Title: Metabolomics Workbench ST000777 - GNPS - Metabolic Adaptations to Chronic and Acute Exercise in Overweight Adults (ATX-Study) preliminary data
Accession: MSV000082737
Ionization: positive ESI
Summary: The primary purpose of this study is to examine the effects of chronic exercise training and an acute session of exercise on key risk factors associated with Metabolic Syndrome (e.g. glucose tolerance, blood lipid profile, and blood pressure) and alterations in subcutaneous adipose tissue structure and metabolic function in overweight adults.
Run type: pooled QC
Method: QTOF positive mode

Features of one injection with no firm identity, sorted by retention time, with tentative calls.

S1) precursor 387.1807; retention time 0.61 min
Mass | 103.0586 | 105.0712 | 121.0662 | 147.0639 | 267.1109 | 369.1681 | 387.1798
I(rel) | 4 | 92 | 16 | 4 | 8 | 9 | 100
ann | - | C8H9+ | - | - | - | - | precursor
Best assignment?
Tentative composition C22H27O6+. This scan alone may not settle the call. (p = 0.63).
Chance of each structure for C22H26O6 [M+H]+: Cc1ccc(C2OC3COC(c4ccc(C)cc4)OC3C(C(O)CO)O2)cc1: 30% | other: 70%

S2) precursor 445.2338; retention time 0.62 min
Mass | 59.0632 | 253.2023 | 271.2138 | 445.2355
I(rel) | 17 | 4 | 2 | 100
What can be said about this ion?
Ion formula C24H33N2O6+; adduct and structure open. This ion alone may not settle the call.

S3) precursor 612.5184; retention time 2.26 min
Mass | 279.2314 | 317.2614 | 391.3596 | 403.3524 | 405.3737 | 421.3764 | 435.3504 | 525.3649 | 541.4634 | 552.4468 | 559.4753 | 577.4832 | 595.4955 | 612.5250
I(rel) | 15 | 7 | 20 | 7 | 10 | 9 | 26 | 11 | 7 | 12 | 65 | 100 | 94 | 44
ann | C18H31O2+ | - | C26H47O2+ | - | C27H49O2+ | - | - | - | C36H61O3+ (H9NO3 lost) | - | C36H63O4+ (2 H2O + NH3 lost) | C36H65O5+ (H2O + NH3 lost) | C36H67O6+ (NH3 lost) | precursor
What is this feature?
Ion C36H70NO6+, likely [M+NH4]+ of C36H66O6; structure open. (p = 0.84)

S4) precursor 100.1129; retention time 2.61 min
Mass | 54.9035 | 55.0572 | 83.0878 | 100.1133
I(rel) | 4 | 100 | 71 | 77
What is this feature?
Ion formula C6H14N+; adduct and structure open.

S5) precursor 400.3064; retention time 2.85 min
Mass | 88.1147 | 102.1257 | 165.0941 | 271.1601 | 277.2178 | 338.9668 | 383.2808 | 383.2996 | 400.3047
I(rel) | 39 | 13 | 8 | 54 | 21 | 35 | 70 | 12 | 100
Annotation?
Ion formula C22H42NO5+; adduct and structure open. This scan alone may not settle the call.

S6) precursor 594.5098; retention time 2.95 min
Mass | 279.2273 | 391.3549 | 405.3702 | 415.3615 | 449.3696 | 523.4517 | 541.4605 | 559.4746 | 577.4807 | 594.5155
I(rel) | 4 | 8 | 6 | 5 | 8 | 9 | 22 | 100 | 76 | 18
ann | - | - | - | - | - | C36H59O2+ (H9NO3 lost) | C36H61O3+ (2 H2O + NH3 lost) | C36H63O4+ (H2O + NH3 lost) | - | precursor
Best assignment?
Tentative composition C36H68NO5+. This ion alone may not settle the call. (p = 0.61)

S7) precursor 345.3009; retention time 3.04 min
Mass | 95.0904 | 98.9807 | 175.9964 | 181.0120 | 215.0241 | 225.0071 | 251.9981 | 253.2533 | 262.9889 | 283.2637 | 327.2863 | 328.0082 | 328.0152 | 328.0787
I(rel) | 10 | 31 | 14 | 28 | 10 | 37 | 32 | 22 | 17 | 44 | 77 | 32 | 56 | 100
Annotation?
Ion formula C20H41O4+; adduct and structure open. Much of the strong signal is not assigned to this ion.

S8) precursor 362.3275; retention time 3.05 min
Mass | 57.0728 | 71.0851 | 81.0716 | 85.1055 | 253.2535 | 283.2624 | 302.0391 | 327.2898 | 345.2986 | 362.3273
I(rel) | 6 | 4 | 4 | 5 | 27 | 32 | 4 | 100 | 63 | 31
ann | - | C5H11+ | - | - | C17H33O+ (C3H11NO3 lost) | C18H35O2+ (C2H9NO2 lost) | - | C20H39O3+ (H2O + NH3 lost) | - | precursor
Identity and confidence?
Likely the lipid MG 17:0 (C20H40O4, [M+NH4]+). (p = 0.81)

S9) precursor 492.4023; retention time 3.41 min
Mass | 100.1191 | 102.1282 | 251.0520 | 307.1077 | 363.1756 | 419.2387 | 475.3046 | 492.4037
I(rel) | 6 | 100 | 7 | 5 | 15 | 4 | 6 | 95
ann | - | C6H16N+ | - | - | - | - | - | precursor
What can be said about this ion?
Tentative composition C28H55NNaO4+. This ion alone may not settle the call. (p = 0.61)

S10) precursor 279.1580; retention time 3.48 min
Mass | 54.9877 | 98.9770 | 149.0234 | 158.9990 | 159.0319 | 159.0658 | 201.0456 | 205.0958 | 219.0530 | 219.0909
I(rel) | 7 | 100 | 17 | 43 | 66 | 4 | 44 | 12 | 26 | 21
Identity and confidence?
Likely calcium adduct ion: CaC10H27N2O4+. (p = 0.73)

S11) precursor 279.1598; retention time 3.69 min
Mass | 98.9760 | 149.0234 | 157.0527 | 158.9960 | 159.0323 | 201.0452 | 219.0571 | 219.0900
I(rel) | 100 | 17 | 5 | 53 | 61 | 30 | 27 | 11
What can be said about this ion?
Tentative composition C16H23O4+. Possibly formed in the source. Much of the strong signal is not assigned to this ion.

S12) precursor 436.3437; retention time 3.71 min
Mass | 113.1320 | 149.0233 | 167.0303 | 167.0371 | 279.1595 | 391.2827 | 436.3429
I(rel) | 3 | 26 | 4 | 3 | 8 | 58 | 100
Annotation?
Ion C26H46NO4+, likely [M+NH4]+ of C26H42O4; structure open.

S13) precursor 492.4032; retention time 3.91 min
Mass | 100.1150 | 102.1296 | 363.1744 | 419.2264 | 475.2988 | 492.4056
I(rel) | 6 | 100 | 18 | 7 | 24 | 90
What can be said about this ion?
Tentative composition C30H54NO4+. This scan alone may not settle the call. Much of the strong signal is not assigned to this ion.

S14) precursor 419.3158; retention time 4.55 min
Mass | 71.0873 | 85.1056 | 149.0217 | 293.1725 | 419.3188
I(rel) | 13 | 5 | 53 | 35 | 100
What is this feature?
Ion C26H43O4+, likely [M+H]+ of C26H42O4; structure open.

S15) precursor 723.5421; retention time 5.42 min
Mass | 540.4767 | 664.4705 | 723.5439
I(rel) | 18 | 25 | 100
ann | - | C36H68NNaO6P+ (C3H9N lost) | precursor
Best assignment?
A weak lead: SM 34:2;O2, C39H77N2O6P, [M+Na]+. (p = 0.55)

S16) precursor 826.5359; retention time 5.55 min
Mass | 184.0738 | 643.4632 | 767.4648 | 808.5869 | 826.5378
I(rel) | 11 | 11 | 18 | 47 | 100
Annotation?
Ion formula C46H78NNaO8P+; adduct and structure open.

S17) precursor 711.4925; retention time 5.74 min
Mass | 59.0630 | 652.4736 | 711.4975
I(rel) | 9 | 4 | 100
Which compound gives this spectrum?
Tentative composition C42H67N2O7+. This ion alone may not settle the call.

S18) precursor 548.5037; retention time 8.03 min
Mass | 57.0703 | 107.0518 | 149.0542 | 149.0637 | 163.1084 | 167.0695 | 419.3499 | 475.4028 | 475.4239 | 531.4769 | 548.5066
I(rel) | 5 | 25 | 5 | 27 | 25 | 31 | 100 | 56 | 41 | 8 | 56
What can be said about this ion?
Tentative composition C35H66NO3+. This spectrum alone may not be enough to confirm it.

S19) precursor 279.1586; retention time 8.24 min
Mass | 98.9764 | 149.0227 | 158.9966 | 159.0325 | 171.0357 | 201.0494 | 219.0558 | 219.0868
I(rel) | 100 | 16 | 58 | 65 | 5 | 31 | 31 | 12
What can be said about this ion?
Likely calcium adduct ion: CaC10H27N2O4+. (p = 0.73)

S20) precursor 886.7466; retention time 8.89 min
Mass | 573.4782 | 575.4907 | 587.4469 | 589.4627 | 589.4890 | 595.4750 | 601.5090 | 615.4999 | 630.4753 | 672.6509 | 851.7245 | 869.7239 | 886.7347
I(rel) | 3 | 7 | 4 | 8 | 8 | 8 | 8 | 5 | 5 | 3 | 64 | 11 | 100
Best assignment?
Tentative composition C55H100NO7+. This scan alone may not settle the call.

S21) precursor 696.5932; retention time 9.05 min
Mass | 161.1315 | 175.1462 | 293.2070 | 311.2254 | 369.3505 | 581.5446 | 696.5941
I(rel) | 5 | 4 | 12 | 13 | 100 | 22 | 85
ann | - | - | - | C21H29NO+• | C27H45+ | - | precursor
Which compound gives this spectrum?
Ion C45H78NO4+, likely [M+NH4]+ of C45H74O4; structure open. Likely class: Steroids and steroid derivatives. This scan alone may not settle the call. (p = 0.89)

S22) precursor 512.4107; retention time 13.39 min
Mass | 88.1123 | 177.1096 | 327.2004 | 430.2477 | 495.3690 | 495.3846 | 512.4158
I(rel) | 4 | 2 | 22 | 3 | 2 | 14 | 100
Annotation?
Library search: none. No formula scored well. Neutral losses: NH3 to 495.3846. By mass alone: 88.1123 C5H14N+.

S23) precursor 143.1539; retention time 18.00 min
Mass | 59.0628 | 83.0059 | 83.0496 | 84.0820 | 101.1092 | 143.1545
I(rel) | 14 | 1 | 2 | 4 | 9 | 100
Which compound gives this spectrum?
Tentative composition C8H19N2+. This scan alone may not settle the call.

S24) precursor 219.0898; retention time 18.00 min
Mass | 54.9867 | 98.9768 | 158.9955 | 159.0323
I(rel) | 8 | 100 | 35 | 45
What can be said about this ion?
Likely metal adduct ion. (p = 0.71)

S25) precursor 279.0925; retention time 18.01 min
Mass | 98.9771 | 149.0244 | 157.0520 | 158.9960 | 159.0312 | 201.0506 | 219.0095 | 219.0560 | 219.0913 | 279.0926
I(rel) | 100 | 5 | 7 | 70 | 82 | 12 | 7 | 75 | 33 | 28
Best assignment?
Likely metal adduct ion. (p = 0.62)

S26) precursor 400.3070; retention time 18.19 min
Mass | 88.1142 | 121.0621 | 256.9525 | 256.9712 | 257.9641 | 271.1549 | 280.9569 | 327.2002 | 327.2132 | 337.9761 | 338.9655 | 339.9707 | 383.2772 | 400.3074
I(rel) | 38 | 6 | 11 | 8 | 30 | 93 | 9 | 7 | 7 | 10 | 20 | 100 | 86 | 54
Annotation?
Ion formula C22H42NO5+; adduct and structure open. This scan alone may not settle the call.

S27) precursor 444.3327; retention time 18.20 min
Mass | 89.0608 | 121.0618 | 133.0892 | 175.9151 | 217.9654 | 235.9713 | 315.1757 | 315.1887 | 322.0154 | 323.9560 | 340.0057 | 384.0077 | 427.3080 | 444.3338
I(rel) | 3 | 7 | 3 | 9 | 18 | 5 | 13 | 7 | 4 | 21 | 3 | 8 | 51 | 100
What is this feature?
Ion formula C24H46NO6+; adduct and structure open. This scan alone may not settle the call.

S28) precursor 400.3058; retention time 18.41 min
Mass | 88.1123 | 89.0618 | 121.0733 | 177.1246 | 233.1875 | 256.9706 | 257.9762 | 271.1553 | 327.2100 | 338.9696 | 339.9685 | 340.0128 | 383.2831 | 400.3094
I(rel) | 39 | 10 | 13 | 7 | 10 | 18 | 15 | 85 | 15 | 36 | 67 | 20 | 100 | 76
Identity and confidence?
Ion formula C22H42NO5+; adduct and structure open. This scan alone may not settle the call.

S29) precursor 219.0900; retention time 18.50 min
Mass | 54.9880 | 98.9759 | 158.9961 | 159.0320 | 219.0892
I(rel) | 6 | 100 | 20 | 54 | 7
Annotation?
Likely metal adduct ion. (p = 0.71)

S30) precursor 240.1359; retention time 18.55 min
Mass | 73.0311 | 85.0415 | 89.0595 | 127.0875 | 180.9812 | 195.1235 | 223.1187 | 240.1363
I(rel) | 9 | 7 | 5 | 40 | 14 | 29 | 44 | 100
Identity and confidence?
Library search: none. No formula scored well. By mass alone: 127.0875 C6H11N2O+, 89.0595 C4H9O2+.

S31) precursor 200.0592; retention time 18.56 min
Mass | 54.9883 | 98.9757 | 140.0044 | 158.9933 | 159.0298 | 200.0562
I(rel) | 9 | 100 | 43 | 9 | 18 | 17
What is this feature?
Likely calcium adduct ion: CaC7H14NO3+. (p = 0.58)
